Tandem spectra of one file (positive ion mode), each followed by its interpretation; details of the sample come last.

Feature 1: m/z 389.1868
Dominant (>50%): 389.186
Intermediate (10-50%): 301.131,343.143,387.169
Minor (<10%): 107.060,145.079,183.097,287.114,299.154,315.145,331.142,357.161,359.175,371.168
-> Precursor loses CH2O to 359.175, C2H6O to 343.143. Low-mass fragments fit 107.060 C6H7N2+. Eluted at 0.8 min.

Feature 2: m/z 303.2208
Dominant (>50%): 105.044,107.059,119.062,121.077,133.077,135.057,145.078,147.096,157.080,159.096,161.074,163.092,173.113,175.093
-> No confident match or formula. Eluted at 0.8 min.

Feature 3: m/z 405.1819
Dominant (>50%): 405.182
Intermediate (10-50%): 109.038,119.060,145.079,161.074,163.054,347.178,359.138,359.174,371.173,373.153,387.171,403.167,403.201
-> C24H25N2O4+; most likely C24H24N2O4 as [M+H]+. No structure assigned. Eluted at 0.8 min.

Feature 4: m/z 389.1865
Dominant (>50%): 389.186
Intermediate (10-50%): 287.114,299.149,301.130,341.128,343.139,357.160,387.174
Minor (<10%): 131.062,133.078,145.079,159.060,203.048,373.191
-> Precursor loses CH4O to 357.160. Eluted at 0.8 min.

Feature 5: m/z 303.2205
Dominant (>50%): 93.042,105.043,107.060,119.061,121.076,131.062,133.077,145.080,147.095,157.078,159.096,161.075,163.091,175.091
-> Not annotated. Eluted at 0.8 min.

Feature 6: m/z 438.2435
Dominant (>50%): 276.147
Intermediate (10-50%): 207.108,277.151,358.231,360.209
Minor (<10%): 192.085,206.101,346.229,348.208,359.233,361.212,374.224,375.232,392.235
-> Tentative formulas, best first: C22H36N3O4S+ (70% of fragment height). Eluted at 0.9 min.

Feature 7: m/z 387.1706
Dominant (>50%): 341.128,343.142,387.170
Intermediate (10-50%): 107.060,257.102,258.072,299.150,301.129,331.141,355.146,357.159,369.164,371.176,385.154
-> Tentative composition C24H23N2O3+. Another ion of the same compound would help confirm this. Eluted at 0.9 min.

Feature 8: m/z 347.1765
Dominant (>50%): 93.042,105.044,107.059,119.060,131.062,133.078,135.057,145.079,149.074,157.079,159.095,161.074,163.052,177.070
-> Tentative composition C22H23N2O2+. Possibly formed in the source. Much of the strong signal is not assigned to this ion. Eluted at 0.9 min.

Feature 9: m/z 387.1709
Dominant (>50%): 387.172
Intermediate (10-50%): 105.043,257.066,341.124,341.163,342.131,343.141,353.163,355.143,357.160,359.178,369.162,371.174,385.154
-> Tentative composition C24H23N2O3+. Another ion of the same compound would help confirm this. Eluted at 0.9 min.

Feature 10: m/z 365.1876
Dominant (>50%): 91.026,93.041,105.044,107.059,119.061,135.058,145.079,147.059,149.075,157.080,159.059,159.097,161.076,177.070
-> Low-mass fragments fit 105.044 C6H5N2+. Eluted at 0.9 min.

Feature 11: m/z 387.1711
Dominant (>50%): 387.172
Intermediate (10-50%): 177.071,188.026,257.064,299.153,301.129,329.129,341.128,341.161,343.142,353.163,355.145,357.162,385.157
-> Tentative composition C24H23N2O3+. Eluted at 0.9 min.

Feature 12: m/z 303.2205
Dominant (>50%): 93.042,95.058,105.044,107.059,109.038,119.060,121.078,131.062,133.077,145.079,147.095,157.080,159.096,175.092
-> Unknown. Eluted at 0.9 min.

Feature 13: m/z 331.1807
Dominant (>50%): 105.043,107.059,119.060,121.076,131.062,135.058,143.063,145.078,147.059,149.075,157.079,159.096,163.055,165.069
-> Low-mass fragments fit 163.055 C13H7+, 119.060 C7H7N2+. Eluted at 0.9 min.

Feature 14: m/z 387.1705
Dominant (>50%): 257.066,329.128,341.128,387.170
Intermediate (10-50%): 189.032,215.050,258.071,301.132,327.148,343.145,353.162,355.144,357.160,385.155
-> Likely calcium adduct ion: CaC18H30NO4Na+. Eluted at 1.0 min.

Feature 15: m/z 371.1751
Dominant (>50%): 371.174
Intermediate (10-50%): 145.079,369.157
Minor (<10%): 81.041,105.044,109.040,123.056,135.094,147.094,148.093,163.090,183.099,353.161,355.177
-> Low-mass fragments fit 123.056 C6H7N2O+, 109.040 C5H5N2O+. Eluted at 1.0 min.

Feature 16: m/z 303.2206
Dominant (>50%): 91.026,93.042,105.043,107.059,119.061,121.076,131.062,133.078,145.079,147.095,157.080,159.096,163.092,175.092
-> No annotation. Eluted at 1.0 min.

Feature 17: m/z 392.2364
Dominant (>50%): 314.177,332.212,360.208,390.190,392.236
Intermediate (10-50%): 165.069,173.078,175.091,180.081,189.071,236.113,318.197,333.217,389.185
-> No annotation. Eluted at 1.0 min.

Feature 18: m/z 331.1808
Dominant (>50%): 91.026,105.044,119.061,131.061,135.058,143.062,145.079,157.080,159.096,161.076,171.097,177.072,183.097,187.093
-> Low-mass fragments fit 119.061 C7H7N2+. Eluted at 1.0 min.

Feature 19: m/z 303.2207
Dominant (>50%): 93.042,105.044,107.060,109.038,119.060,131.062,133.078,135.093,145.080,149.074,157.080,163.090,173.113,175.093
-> No confident match or formula. Eluted at 1.0 min.

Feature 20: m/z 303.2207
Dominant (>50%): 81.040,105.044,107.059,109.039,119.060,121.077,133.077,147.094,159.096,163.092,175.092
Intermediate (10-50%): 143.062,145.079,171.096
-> No confident match or formula. Eluted at 1.0 min.

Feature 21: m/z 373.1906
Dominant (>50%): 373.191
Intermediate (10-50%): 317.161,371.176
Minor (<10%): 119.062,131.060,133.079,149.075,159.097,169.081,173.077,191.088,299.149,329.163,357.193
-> Unknown. Eluted at 1.1 min.

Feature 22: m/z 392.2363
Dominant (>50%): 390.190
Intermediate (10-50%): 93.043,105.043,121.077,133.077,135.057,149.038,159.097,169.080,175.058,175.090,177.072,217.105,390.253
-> Not annotated. Eluted at 1.1 min.

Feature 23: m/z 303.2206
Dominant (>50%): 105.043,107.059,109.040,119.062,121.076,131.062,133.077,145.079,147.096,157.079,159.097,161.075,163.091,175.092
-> No annotation. Eluted at 1.1 min.

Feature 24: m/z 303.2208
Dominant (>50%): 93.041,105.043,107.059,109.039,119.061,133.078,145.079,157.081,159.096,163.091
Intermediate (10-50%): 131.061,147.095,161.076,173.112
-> No annotation. Eluted at 1.1 min.

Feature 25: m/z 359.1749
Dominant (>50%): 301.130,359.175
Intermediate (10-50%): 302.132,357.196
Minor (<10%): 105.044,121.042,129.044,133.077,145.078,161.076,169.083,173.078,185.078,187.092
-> Reads as metal adduct ion. Eluted at 1.1 min.

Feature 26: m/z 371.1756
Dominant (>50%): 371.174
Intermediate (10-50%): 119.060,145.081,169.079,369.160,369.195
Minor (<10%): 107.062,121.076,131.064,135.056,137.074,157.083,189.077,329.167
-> Not annotated. Eluted at 1.1 min.

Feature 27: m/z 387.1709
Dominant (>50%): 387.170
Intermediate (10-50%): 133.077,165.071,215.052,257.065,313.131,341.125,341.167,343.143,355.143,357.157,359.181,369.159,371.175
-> Precursor loses H2O to 369.159. Eluted at 1.2 min.

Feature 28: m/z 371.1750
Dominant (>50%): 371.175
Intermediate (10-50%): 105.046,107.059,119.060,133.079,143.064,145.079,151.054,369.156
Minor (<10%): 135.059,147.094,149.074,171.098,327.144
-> Low-mass fragments fit 119.060 C7H7N2+. Eluted at 1.2 min.

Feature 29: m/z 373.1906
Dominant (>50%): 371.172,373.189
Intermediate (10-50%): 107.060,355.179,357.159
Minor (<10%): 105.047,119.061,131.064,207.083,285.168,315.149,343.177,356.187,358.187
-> Precursor loses H2O to 355.179. Low-mass fragments fit 119.061 C7H7N2+, 107.060 C6H7N2+. Eluted at 1.2 min.

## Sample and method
Organism or sample type: Sarcophyton glaucum
MS platform: maXis
Setting: Short Drop-Off, outer slope
Method: C18 reverse phase, ESI positive, maXis
Material: soft coral crude extract
Strain: S. glaucum clade D
Latitude and longitude as deposited: 7.26 N, 134.52 E
Extract: dichloromethane-methanol (1:1)
Dataset: Sarcophyton coral samples from Palau
